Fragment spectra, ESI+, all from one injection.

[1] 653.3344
117.010 371
147.020 96 C5H8O3P+
189.031 137 C7H10O4P+
211.051 102 C10H12O3P+
241.062 159 C11H14O4P+
245.093 367 C11H18O4P+
259.013 66 C6H13O7P2+
297.125 55 C15H22O4P+
323.177 196 C18H28O3P+
353.187 562 C19H30O4P+
361.096 150 C15H23O6P2+
369.183 56 C19H30O5P+
383.197 351 C20H32O5P+
391.106 523 C16H25O7P2+
401.208 161
417.158 235 C19H31O6P2+
447.169 999 C20H33O7P2+
653.335 520 C34H55O8P2+ precursor
Assignment: Ion formula probably C34H55O8P2+. Observed at 35.8 min.

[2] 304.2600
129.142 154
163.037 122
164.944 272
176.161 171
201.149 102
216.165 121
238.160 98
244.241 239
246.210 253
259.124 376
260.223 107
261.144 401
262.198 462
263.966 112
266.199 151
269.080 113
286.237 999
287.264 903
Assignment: Ion formula probably C18H35NNaO+. This ion alone may not settle the call. Some main peaks are unassigned, so the spectrum may be mixed. Observed at 35.8 min.

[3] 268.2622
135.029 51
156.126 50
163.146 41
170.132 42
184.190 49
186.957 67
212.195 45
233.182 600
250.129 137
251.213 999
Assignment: Ion formula probably C17H34NO+. Some main peaks are unassigned, so the spectrum may be mixed. Observed at 35.9 min.

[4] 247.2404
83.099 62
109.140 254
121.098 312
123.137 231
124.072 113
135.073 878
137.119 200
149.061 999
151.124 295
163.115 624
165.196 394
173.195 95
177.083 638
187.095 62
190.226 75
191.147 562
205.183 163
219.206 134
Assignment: Ion formula C18H31+; adduct and structure open. This scan alone may not settle the call. Some main peaks are unassigned, so the spectrum may be mixed. Observed at 35.9 min.

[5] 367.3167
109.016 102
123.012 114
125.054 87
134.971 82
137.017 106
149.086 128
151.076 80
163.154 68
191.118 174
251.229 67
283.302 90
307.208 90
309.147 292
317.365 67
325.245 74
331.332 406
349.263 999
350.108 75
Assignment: Ion formula probably C21H44NaO3+. This ion alone may not settle the call. Some main peaks are unassigned, so the spectrum may be mixed. Observed at 35.9 min.

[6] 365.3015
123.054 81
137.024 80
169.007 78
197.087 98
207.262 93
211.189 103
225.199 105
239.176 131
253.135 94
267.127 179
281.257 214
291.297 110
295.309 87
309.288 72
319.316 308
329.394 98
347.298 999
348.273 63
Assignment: Ion formula probably C21H42NaO3+. This ion alone may not settle the call. Some main peaks are unassigned, so the spectrum may be mixed. Observed at 36.0 min.

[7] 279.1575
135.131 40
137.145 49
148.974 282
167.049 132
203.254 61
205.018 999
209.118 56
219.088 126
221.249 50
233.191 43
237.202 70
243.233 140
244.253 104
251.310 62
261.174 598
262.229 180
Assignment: Ion formula C16H23O4+; adduct and structure open. This scan alone may not settle the call. Some main peaks are unassigned, so the spectrum may be mixed. Observed at 36.0 min.

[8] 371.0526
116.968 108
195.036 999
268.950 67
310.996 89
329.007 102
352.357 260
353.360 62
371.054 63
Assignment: Likely metal adduct ion. Observed at 36.1 min.

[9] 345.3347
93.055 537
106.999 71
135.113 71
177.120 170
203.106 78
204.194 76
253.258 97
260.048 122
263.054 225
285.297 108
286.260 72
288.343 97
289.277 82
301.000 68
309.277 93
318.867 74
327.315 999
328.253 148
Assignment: Ion formula probably C21H45O3+. This scan alone may not settle the call. Some main peaks are unassigned, so the spectrum may be mixed. Observed at 36.3 min.

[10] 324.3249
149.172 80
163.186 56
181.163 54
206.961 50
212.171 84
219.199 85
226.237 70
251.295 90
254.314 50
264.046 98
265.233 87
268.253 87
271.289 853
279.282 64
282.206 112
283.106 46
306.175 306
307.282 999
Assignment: Ion formula probably C21H42NO+. This scan alone may not settle the call. Observed at 36.3 min.

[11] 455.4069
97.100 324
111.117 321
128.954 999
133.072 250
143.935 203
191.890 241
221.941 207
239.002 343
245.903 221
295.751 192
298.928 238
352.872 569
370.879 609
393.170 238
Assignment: Ion formula probably C28H55O4+. Observed at 36.3 min.

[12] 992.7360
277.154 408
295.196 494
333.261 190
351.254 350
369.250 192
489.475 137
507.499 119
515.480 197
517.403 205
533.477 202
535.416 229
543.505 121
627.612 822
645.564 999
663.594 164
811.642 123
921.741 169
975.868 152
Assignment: Ion formula probably C57H102NO12+. This scan alone may not settle the call. Observed at 36.4 min.

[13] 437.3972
95.085 392 C7H11+
97.101 854 C7H13+
109.101 377 C8H13+
111.117 632 C8H15+
121.101 135 C9H13+
123.117 335 C9H15+
125.132 286 C9H17+
135.117 199 C10H15+
137.132 188 C10H17+
149.132 173 C11H17+
153.127 131 C10H17O+
319.335 244 C23H43+
329.320 328
337.346 559 C23H45O+
347.330 999 C24H43O+ (C4H10O2 lost)
365.341 839 C24H45O2+ (C4H8O lost)
383.351 255 C24H47O3+ (C4H6 lost)
437.399 450 C28H53O3+ precursor
Assignment: Ion formula probably C28H53O3+. Observed at 36.4 min.

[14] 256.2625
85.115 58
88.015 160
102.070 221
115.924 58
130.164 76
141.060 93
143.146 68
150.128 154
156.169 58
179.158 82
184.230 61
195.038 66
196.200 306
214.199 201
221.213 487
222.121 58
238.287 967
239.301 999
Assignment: Ion formula probably C16H34NO+. Some main peaks are unassigned, so the spectrum may be mixed. Observed at 36.5 min.

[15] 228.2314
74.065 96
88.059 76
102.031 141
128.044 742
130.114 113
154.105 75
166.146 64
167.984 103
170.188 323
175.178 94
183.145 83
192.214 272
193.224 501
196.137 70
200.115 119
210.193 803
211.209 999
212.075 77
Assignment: Ion formula probably C14H30NO+. This scan alone may not settle the call. Some main peaks are unassigned, so the spectrum may be mixed. Observed at 36.6 min.

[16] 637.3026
147.117 151 C11H15+
239.046 132 C11H12O4P+
295.111 58 C22H15O+
337.023 870 C11H15O8P2+
393.085 881 C15H23O8P2+
469.116 263 C21H27O8P2+
525.178 952 C25H35O8P2+
525.273 103
581.242 999 C29H43O8P2+ (C4H8 lost)
Assignment: Ion C33H51O8P2+, likely [M+H]+ of C33H50O8P2; structure open. Likely class: Organic phosphoric acids and derivatives. Observed at 36.6 min.
Chance of each structure for C33H50O8P2 [M+H]+: CC(C)(C)c1ccc(OP2(=O)OCC3(CO2)COP(=O)(Oc2ccc(C(C)(C)C)cc2C(C)(C)C)OC3)c(C(C)(C)C)c1: 38% | none of these: 62%

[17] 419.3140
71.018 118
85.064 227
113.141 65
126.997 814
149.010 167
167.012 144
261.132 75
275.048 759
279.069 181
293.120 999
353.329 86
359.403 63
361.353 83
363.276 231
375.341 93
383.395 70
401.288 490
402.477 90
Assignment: Ion formula C26H43O4+; adduct and structure open. This scan alone may not settle the call. Some main peaks are unassigned, so the spectrum may be mixed. Observed at 36.7 min.

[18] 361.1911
249.067 218 C13H14O3P+
305.130 825 C17H22O3P+ (C4H8 lost)
361.192 999 C21H30O3P+ precursor
Assignment: Ion formula probably C21H30O3P+. Observed at 36.9 min.
Chance of each structure for C21H29O3P [M+H]+: CC(C)(C)c1ccc(OP(C)(=O)Oc2ccc(C(C)(C)C)cc2)cc1: 19% | CC(C)(C)c1ccccc1OP(C)(=O)Oc1ccccc1C(C)(C)C (in silico): 3% | none of these: 78%

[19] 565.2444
159.080 79 C11H11O+
193.041 53
213.164 59 C16H21+
215.143 271 C15H19O+
223.051 604 C11H12O3P+
241.062 63 C11H14O4P+
243.174 58 C17H23O+
271.205 317 C19H27O+
279.114 570 C15H20O3P+
297.125 80 C15H22O4P+
335.176 155 C19H28O3P+
377.091 77 C15H23O7P2+
397.060 117 C17H19O7P2+
453.122 588 C21H27O7P2+
509.184 999 C25H35O7P2+ (C4H8 lost)
565.247 264 C29H43O7P2+ precursor
Assignment: Ion formula probably C29H43O7P2+. Observed at 36.9 min.

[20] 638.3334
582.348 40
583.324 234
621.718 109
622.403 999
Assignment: Ion formula probably C33H54NO7P2+. This ion alone may not settle the call. Some main peaks are unassigned, so the spectrum may be mixed. Observed at 37.0 min.

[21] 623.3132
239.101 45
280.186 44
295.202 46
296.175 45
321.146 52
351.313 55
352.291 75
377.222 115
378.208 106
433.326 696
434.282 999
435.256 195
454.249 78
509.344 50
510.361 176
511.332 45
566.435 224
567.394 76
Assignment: Ion formula probably C33H51O7P2+. The selected precursor is its M+2 isotope peak. Observed at 37.0 min.

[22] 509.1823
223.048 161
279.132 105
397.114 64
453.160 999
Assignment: Formula candidates: C26H29N4O5S+ 0.09. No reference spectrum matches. Observed at 37.0 min.

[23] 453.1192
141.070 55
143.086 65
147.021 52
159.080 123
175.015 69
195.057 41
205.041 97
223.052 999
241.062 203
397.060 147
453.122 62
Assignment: Losses from the precursor: C4H8 to 397.060. Low-mass fragments fit 143.086 C11H11+, 141.070 C11H9+. Formula candidates: C21H27O7P2+ 0.08. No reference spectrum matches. Observed at 37.1 min.

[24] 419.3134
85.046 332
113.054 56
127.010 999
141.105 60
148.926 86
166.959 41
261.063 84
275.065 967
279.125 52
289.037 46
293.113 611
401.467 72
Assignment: Ion formula C26H43O4+; adduct and structure open. This scan alone may not settle the call. Some main peaks are unassigned, so the spectrum may be mixed. Observed at 37.7 min.

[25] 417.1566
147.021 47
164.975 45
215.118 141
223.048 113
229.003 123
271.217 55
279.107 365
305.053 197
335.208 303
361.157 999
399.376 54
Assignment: Ion formula probably C19H31O6P2+. This scan alone may not settle the call. Some main peaks are unassigned, so the spectrum may be mixed. Observed at 37.7 min.

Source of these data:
Organism or sample type: Homo sapiens
Acquired on: LTQ Orbitrap Velos
Preparation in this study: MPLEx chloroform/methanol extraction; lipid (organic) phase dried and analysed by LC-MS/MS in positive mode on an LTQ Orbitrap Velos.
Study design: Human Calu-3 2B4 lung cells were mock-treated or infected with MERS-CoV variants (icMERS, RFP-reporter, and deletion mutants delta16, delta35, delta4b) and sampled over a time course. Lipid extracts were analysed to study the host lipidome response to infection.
Material: Calu-3 2B4 cells
Treatment: mock infection
Time: 12 hours
Method: lipidomics, positive mode
Study: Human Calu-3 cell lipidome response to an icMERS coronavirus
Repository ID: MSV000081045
